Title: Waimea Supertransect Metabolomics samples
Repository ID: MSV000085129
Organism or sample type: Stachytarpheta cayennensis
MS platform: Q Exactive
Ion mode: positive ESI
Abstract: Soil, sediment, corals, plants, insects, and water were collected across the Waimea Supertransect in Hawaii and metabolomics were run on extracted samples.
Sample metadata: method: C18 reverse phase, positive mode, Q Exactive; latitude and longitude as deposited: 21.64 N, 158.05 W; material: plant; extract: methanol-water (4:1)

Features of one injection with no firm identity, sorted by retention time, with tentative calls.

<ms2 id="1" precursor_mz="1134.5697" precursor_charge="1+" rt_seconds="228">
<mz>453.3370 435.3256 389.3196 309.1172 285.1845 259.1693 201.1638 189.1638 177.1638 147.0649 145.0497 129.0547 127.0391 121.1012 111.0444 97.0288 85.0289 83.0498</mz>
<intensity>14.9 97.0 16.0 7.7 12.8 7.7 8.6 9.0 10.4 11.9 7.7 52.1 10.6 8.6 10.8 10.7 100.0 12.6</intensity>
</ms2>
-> C54H88NO24+; most likely C54H84O24 as [M+NH4]+. No structure assigned.
Peak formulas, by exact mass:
  m/z 83.0498 C5H7O+
  m/z 85.0289 C4H5O2+
  m/z 97.0288 C5H5O2+
  m/z 111.0444 C6H7O2+
  m/z 121.1012 C9H13+
  m/z 127.0391 C6H7O3+
  m/z 129.0547 C6H9O3+
  m/z 145.0497 C6H9O4+
  m/z 147.0649 C6H11O4+
  m/z 177.1638 C13H21+
  m/z 189.1638 C14H21+
  m/z 201.1638 C15H21+
  m/z 259.1693 C17H23O2+
  m/z 285.1845 C19H25O2+
  m/z 435.3256 C30H43O2+
  m/z 453.3370 C30H45O3+

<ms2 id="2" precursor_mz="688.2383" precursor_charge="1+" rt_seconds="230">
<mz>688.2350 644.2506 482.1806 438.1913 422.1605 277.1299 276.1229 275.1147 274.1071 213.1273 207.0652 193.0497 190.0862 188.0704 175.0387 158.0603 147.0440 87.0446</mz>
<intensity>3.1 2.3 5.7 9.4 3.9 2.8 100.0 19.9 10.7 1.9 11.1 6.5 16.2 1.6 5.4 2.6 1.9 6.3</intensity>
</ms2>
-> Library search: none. Formula candidates: C37H38NO12+, score 0.53. If C37H38NO12+: fragments: 482.1806 C26H28NO8+, 438.1913 C25H28NO6+, 276.1229 C15H18NO4+, 274.1071 C15H16NO4+, 207.0652 C11H11O4+, 193.0497 C10H9O4+, 190.0862 C11H12NO2+, 175.0387 C10H7O3+, 87.0446 C4H7O2+.

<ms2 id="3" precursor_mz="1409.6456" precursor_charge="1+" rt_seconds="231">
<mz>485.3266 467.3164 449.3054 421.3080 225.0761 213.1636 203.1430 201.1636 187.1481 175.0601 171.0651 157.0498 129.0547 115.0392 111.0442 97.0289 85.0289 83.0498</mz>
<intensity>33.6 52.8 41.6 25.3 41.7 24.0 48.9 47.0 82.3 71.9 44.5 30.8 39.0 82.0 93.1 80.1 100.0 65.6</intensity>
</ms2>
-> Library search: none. No formula scored well. Low-mass fragments fit 157.0498 C7H9O4+, 129.0547 C6H9O3+, 115.0392 C5H7O3+, 111.0442 C6H7O2+, 97.0289 C5H5O2+, 85.0289 C4H5O2+, 83.0498 C5H7O+.

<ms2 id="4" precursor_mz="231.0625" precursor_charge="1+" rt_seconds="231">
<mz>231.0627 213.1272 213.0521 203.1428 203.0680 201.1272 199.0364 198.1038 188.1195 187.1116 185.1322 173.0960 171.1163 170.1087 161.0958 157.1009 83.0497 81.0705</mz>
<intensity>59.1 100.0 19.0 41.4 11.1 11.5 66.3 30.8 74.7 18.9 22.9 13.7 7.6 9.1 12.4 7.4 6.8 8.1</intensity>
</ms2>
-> C11H12NaO4+; most likely C11H12O4 as [M+Na]+. No structure assigned.

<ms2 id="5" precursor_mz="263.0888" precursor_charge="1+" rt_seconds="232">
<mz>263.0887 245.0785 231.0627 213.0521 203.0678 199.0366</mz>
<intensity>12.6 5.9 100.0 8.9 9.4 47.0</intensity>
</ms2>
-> C12H16NaO5+; most likely C12H16O5 as [M+Na]+. No structure assigned. A better scan would help confirm this.
Peak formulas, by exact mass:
  m/z 203.0678 C10H12NaO3+
  m/z 231.0627 C11H12NaO4+
  m/z 245.0785 C12H14NaO4+
  m/z 263.0887 C12H16NaO5+ (precursor)

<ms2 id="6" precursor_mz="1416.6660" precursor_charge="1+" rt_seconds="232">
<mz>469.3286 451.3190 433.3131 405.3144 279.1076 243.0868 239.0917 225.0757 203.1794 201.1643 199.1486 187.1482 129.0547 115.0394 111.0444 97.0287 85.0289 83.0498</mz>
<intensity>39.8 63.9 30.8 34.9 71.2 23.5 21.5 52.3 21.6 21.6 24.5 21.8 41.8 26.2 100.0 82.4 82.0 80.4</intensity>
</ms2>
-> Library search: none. No formula scored well. Low-mass fragments fit 129.0547 C6H9O3+, 115.0394 C5H7O3+, 111.0444 C6H7O2+, 97.0287 C5H5O2+, 85.0289 C4H5O2+, 83.0498 C5H7O+.

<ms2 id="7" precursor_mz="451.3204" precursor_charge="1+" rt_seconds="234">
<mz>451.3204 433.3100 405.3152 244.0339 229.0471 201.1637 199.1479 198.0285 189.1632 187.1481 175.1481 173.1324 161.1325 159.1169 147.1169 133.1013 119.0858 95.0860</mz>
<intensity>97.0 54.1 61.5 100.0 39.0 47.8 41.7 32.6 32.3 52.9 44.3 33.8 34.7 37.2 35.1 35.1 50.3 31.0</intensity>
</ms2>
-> Composition C30H43O3+; not identified further.
Peak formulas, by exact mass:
  m/z 95.0860 C7H11+
  m/z 119.0858 C9H11+
  m/z 133.1013 C10H13+
  m/z 147.1169 C11H15+
  m/z 159.1169 C12H15+
  m/z 161.1325 C12H17+
  m/z 173.1324 C13H17+
  m/z 175.1481 C13H19+
  m/z 187.1481 C14H19+
  m/z 189.1632 C14H21+
  m/z 199.1479 C15H19+
  m/z 201.1637 C15H21+
  m/z 405.3152 C29H41O+
  m/z 433.3100 C30H41O2+
  m/z 451.3204 C30H43O3+ (precursor)

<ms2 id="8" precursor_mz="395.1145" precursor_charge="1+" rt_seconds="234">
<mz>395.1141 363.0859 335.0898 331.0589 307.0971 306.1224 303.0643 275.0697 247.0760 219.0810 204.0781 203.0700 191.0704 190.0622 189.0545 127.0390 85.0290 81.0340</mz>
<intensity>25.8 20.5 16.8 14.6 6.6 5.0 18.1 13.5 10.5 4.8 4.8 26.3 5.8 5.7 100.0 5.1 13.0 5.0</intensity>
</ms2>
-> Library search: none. No formula scored well. Low-mass fragments fit 127.0390 C6H7O3+, 85.0290 C4H5O2+.

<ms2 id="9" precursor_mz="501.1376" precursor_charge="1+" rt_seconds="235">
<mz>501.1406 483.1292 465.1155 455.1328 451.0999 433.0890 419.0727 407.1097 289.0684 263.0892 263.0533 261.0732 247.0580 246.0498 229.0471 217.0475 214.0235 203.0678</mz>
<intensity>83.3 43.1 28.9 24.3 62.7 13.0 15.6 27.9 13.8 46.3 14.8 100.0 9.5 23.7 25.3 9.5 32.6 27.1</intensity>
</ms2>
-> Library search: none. Formula candidates: C20H30KO12+, score 0.08. Mass differences fit H2O to 483.1292, CH2O2 to 455.1328.

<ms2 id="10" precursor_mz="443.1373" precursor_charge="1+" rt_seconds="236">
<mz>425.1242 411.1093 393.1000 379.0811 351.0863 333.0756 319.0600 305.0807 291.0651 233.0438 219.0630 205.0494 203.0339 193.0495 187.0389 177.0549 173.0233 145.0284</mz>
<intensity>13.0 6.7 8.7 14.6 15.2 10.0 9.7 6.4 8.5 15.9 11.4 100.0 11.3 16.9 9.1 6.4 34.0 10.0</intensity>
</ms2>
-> Likely metal adduct ion.

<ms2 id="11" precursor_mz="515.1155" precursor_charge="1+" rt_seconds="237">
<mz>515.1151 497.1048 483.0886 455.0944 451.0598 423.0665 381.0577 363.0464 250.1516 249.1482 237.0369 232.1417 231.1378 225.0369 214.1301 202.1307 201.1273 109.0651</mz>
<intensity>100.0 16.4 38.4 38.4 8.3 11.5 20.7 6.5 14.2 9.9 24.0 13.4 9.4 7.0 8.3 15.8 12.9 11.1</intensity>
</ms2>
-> Composition C23H24NaO12+; not identified further.
Peak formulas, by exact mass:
  m/z 109.0651 C7H9O+
  m/z 201.1273 C14H17O+
  m/z 225.0369 C8H10NaO6+
  m/z 231.1378 C15H19O2+
  m/z 237.0369 C9H10NaO6+
  m/z 249.1482 C15H21O3+
  m/z 381.0577 C18H14NaO8+
  m/z 455.0944 C21H20NaO10+
  m/z 497.1048 C23H22NaO11+
  m/z 515.1151 C23H24NaO12+ (precursor)

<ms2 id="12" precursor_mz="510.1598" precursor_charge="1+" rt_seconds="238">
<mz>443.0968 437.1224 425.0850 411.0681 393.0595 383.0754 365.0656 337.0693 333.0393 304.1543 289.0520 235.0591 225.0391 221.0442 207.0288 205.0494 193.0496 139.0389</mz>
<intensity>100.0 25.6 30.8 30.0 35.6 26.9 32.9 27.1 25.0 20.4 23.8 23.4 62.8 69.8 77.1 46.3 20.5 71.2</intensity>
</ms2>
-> Tentative composition C23H28NO12+.
Peak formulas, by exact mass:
  m/z 139.0389 C7H7O3+
  m/z 193.0496 C10H9O4+
  m/z 205.0494 C11H9O4+
  m/z 207.0288 C10H7O5+
  m/z 221.0442 C11H9O5+
  m/z 225.0391 C10H9O6+
  m/z 304.1543 C17H22NO4+
  m/z 365.0656 C20H13O7+
  m/z 443.0968 C22H19O10+

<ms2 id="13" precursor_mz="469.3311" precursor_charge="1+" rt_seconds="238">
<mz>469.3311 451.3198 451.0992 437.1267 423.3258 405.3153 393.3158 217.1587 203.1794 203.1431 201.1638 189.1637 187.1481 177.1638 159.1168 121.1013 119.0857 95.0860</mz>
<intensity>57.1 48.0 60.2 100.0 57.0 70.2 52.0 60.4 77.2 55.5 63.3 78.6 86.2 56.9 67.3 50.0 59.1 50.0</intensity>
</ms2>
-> Composition C30H45O4+; not identified further. Class: Prenol lipids.
Peak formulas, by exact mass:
  m/z 95.0860 C7H11+
  m/z 119.0857 C9H11+
  m/z 121.1013 C9H13+
  m/z 159.1168 C12H15+
  m/z 177.1638 C13H21+
  m/z 187.1481 C14H19+
  m/z 189.1637 C14H21+
  m/z 201.1638 C15H21+
  m/z 203.1431 C14H19O+
  m/z 203.1794 C15H23+
  m/z 217.1587 C15H21O+
  m/z 393.3158 C28H41O+
  m/z 405.3153 C29H41O+
  m/z 423.3258 C29H43O2+
  m/z 469.3311 C30H45O4+ (precursor)

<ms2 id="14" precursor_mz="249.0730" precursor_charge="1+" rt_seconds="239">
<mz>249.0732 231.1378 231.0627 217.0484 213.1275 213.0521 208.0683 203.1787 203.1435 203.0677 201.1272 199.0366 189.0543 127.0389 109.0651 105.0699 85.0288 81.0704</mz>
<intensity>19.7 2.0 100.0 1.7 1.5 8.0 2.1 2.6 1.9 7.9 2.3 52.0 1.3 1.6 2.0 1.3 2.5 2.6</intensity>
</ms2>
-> Tentatively Genipin, COC(=O)C1=COC(O)C2C(CO)=CCC12 (C11H14O5, [M+Na]+).
Chance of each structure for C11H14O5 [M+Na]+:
  0.58 Genipin, COC(=O)C1=COC(O)C2C(CO)=CCC12
  0.07 COC(=O)C1=C2CCC(C)=C2C(O)OC1O
  0.35 none of these
Peak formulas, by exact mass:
  m/z 203.0677 C10H12NaO3+
  m/z 231.0627 C11H12NaO4+
  m/z 249.0732 C11H14NaO5+ (precursor)

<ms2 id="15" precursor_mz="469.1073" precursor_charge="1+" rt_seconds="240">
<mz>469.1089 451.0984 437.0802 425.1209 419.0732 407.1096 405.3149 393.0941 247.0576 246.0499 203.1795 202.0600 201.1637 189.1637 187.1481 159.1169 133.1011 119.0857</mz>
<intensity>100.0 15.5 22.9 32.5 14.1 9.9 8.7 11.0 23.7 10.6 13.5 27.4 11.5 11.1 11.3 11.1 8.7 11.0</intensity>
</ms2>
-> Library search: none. Formula candidates: C15H27NaO13P+, score 0.16. Mass differences fit H2O to 451.0984. Low-mass fragments fit 159.1169 C12H15+, 133.1011 C10H13+, 119.0857 C9H11+.

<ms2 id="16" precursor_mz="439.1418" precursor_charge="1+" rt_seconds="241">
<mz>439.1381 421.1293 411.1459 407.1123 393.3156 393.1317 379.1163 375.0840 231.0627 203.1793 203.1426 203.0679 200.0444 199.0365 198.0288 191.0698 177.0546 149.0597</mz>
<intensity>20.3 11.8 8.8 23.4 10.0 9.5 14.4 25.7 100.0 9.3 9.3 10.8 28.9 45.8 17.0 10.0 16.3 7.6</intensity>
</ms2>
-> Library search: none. No formula scored well.

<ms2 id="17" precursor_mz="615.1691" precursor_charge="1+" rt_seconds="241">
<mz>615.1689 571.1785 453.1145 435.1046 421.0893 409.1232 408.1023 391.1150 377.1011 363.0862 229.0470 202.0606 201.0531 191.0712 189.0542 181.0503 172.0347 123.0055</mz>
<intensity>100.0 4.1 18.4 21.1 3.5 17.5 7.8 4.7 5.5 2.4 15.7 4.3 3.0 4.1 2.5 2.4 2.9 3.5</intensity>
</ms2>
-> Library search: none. No formula scored well.

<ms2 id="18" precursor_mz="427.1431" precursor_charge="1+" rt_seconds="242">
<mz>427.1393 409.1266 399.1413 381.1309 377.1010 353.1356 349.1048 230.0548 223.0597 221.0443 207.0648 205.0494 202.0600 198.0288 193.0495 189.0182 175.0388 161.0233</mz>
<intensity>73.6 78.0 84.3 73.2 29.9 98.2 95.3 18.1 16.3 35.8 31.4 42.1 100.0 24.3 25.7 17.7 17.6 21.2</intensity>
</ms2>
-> Likely metal adduct ion.

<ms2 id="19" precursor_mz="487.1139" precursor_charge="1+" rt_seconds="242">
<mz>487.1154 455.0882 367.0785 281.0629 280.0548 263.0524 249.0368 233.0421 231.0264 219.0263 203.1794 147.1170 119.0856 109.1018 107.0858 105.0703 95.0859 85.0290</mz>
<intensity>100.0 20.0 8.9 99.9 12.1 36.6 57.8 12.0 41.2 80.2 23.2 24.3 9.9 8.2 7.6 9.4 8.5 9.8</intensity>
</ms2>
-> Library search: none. Formula candidates: C27H23N2O3S2+, score 0.21. Mass differences fit CH4O to 455.0882. Low-mass fragments fit 147.1170 C11H15+, 119.0856 C9H11+, 109.1018 C8H13+, 107.0858 C8H11+, 105.0703 C8H9+, 95.0859 C7H11+, 85.0290 C4H5O2+.

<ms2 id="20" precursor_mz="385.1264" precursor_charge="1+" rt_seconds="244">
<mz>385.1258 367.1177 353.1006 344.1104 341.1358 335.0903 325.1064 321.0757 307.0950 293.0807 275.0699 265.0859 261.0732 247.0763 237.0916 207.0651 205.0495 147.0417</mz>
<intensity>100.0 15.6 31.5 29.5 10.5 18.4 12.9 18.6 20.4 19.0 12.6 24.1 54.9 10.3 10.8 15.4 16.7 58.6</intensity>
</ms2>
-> Tentative composition C19H22NaO7+.
Peak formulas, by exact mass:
  m/z 147.0417 C7H8NaO2+
  m/z 205.0495 C11H9O4+
  m/z 207.0651 C11H11O4+
  m/z 237.0916 C16H13O2+
  m/z 247.0763 C17H11O2+
  m/z 261.0732 C12H14NaO5+
  m/z 265.0859 C17H13O3+
  m/z 275.0699 C18H11O3+
  m/z 293.0807 C18H13O4+
  m/z 307.0950 C17H16NaO4+
  m/z 325.1064 C17H18NaO5+
  m/z 341.1358 C18H22NaO5+
  m/z 353.1006 C18H18NaO6+
  m/z 385.1258 C19H22NaO7+ (precursor)

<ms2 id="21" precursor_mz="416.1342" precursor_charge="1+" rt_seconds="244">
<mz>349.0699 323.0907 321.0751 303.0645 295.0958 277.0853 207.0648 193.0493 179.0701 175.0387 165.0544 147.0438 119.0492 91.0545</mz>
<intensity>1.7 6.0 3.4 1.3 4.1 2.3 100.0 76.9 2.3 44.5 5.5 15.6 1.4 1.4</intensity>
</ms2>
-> C21H22NO8+; most likely C21H18O8 as [M+NH4]+. No structure assigned.
Peak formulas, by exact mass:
  m/z 147.0438 C9H7O2+
  m/z 165.0544 C9H9O3+
  m/z 175.0387 C10H7O3+
  m/z 193.0493 C10H9O4+
  m/z 207.0648 C11H11O4+

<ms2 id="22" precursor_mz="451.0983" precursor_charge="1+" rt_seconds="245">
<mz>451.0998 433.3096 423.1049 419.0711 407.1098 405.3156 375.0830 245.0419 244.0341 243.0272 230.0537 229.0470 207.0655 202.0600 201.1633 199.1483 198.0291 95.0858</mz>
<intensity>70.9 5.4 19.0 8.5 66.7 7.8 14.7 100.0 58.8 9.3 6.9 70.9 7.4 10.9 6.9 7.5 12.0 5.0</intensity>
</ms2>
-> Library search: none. Formula candidates: C20H23N2O6S2+, score 0.10. Mass differences fit CO to 423.1049, CO2 to 407.1098. Low-mass fragments fit 95.0858 C7H11+.

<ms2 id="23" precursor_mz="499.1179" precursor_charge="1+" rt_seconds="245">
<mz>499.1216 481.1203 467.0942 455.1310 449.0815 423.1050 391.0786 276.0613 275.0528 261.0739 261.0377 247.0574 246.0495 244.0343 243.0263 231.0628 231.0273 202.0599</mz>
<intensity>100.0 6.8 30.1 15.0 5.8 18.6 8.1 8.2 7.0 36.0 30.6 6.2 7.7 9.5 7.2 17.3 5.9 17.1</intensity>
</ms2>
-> Tentative composition C23H24NaO11+.
Peak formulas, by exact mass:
  m/z 202.0599 C10H11NaO3+•
  m/z 231.0273 C10H8NaO5+
  m/z 231.0628 C11H12NaO4+
  m/z 243.0263 C11H8NaO5+
  m/z 244.0343 C11H9NaO5+•
  m/z 246.0495 C11H11NaO5+•
  m/z 247.0574 C11H12NaO5+
  m/z 261.0377 C11H10NaO6+
  m/z 261.0739 C12H14NaO5+
  m/z 275.0528 C12H12NaO6+
  m/z 276.0613 C12H13NaO6+•
  m/z 391.0786 C20H16NaO7+
  m/z 423.1050 C21H20NaO8+
  m/z 455.1310 C22H24NaO9+
  m/z 467.0942 C22H20NaO10+
  m/z 499.1216 C23H24NaO11+ (precursor)

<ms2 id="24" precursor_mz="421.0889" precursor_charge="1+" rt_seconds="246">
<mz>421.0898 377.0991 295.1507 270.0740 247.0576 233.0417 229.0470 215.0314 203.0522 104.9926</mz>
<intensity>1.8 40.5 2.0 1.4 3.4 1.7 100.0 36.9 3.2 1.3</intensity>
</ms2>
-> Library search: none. Formula candidates: C21H18NaO8+, score 0.77; C19H21N2O5S2+, score 0.13. If right, neutral C21H18O8, [M+Na]+. If C21H18NaO8+: assigned ions: 377.0991 C20H18NaO6+, 229.0470 C11H10NaO4+, 215.0314 C10H8NaO4+. Mass differences fit CO2 to 377.0991.

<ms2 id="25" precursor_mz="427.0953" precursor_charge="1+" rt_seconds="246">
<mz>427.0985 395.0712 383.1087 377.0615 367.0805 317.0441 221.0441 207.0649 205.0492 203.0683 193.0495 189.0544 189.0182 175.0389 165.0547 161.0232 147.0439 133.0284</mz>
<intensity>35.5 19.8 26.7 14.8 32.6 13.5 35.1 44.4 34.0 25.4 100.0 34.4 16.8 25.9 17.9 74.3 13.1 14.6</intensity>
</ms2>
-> Likely calcium adduct ion: CaC14H27O10S+.
